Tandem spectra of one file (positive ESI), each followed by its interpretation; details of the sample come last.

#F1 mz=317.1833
	149.0600|100.00 C9H9O2+
	105.0343|39.21 C7H5O+
	86.0943|17.70
	150.0633|16.80
	187.0724|15.62 C7H11N2O4+
	204.1025|15.44 C12H14NO2+
	186.0920|13.73 C12H12NO+
	84.0427|8.49
	83.0613|8.31 C4H7N2+
	242.1508|8.22 C11H20N3O3+ loss of C2H5NO2
Interpretation: Best ion formula, uncertain: C13H25N4O5+. The call may need more than this one scan. Retention time: 48 s.

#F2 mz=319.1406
	159.0919|100.00 C10H11N2+
	170.0614|46.39
	302.1127|42.14 C15H16N3O4+ loss of NH3
	86.0963|33.28 C5H12N+
	173.1318|22.55 C13H17+
	205.0832|18.48
	185.1643|18.12
	171.0615|12.94
	213.1588|12.02
	228.1371|11.27 C13H16N4+•
Interpretation: Best ion formula, uncertain: C15H19N4O4+. Retention time: 92 s.
Chance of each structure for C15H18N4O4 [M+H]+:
  0.38 Trp-Asn, NC(=O)CC(NC(=O)C(N)Cc1c[nH]c2ccccc12)C(=O)O
  0.05 NC(Cc1c[nH]c2ccccc12)C(=O)NCC(=O)NCC(=O)O
  0.57 not listed

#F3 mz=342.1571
	163.0750|100.00 C10H11O2+
	110.0718|85.60 C5H8N3+
	105.0336|64.99 C7H5O+
	136.0774|26.27
	324.1056|25.71
	169.0752|18.64
	296.1454|18.64
	156.0725|13.56
	164.0818|13.56 C8H10N3O+
	97.0643|13.28 C6H9O+
Interpretation: Best ion formula, uncertain: C17H20N5O3+. Retention time: 96 s.

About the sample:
Species: Homo sapiens
MS platform: maXis
Preparation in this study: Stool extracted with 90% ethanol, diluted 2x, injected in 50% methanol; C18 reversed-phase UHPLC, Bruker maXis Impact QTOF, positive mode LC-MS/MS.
Run details: extract: 90% ethanol; cesarean delivery: No; treatment: antibiotic use: <6 months; clinical group: rotavirus vaccine responder; material: stool
Project: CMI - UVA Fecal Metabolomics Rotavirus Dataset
